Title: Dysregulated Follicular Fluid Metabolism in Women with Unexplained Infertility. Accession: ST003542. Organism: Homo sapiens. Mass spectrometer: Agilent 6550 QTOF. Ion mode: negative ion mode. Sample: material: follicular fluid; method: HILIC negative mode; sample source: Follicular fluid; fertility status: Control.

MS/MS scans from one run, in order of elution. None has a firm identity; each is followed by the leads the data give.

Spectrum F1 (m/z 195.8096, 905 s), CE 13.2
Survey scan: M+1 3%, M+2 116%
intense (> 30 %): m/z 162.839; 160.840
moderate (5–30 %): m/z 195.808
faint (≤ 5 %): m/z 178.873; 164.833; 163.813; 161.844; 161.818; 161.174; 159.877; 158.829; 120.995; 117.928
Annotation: Reads as inorganic or metal-containing ion. Estimated probability 0.80.

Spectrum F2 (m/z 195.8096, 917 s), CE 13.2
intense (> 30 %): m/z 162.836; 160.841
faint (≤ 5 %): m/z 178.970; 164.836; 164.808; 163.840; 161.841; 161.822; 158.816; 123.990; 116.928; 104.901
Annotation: Reads as inorganic or metal-containing ion. Estimated probability 0.80.

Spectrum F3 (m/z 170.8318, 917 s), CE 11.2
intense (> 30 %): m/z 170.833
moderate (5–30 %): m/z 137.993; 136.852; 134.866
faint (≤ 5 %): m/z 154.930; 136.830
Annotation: Reads as inorganic or metal-containing ion. A better scan would help confirm this. Estimated probability 0.78.

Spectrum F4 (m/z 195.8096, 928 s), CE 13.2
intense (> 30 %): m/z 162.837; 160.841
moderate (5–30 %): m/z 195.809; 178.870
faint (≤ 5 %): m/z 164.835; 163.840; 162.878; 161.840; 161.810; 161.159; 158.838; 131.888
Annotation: Reads as inorganic or metal-containing ion. Estimated probability 0.80.

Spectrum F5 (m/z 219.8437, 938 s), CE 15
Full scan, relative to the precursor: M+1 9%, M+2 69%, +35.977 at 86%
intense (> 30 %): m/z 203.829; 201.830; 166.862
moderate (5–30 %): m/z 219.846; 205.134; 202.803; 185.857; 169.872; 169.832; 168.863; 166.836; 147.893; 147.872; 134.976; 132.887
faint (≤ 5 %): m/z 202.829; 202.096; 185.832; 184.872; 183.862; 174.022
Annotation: Reads as inorganic or metal-containing ion. Estimated probability 0.80.

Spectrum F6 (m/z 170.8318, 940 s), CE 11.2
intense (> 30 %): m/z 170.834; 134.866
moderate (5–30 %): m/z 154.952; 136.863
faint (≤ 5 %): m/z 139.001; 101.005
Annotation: Reads as inorganic or metal-containing ion. A better scan would help confirm this. Estimated probability 0.78.

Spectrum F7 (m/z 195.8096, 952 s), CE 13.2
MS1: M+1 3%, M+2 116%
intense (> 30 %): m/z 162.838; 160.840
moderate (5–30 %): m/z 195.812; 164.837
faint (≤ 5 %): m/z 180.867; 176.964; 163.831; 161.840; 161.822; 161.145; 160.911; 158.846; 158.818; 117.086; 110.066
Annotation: Reads as inorganic or metal-containing ion. Estimated probability 0.80.

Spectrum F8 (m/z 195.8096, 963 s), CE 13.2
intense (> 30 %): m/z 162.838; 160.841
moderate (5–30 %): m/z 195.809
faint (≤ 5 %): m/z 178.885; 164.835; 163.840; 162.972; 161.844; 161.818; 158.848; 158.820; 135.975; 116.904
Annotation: Reads as inorganic or metal-containing ion. Estimated probability 0.80.

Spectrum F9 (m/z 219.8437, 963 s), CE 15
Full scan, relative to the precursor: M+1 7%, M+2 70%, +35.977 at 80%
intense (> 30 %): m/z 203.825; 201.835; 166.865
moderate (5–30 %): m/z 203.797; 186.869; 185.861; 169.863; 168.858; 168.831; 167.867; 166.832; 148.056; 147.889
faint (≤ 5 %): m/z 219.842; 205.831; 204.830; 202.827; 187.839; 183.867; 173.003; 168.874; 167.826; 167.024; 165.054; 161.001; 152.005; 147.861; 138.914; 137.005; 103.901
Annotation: Reads as inorganic or metal-containing ion. Estimated probability 0.80.

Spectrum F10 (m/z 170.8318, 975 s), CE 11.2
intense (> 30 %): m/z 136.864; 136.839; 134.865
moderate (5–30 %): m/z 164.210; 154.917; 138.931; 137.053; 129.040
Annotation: Reads as inorganic or metal-containing ion. Estimated probability 0.80.

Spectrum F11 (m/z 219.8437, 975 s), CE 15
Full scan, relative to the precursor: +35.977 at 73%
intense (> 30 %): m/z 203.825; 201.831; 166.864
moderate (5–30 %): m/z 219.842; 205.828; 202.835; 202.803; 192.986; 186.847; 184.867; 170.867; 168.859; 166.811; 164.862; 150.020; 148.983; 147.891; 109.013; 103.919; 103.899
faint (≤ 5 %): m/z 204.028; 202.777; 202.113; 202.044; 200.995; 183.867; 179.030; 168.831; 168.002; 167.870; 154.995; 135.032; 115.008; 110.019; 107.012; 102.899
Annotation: Reads as inorganic or metal-containing ion. Estimated probability 0.80.

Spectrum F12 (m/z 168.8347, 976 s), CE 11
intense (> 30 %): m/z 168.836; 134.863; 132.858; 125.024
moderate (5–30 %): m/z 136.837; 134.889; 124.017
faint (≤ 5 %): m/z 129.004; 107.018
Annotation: Precursor loses HCl to 132.858. No formula scored well. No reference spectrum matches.

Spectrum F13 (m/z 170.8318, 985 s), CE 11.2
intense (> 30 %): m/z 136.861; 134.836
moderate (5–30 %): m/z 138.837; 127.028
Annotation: Reads as inorganic or metal-containing ion. A better scan would help confirm this. Estimated probability 0.78.

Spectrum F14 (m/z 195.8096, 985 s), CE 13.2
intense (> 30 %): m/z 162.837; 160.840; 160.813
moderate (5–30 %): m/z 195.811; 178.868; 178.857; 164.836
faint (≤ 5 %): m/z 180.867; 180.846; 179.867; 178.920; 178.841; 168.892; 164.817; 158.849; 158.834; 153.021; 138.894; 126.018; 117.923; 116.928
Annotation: Reads as inorganic or metal-containing ion. Estimated probability 0.80.

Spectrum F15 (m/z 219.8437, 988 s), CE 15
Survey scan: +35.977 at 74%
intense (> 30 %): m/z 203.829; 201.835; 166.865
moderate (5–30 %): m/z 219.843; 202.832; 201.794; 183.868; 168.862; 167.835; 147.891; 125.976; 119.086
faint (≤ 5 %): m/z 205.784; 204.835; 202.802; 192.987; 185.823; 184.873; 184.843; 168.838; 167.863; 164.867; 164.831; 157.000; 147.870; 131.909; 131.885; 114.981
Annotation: Reads as inorganic or metal-containing ion. Estimated probability 0.80.
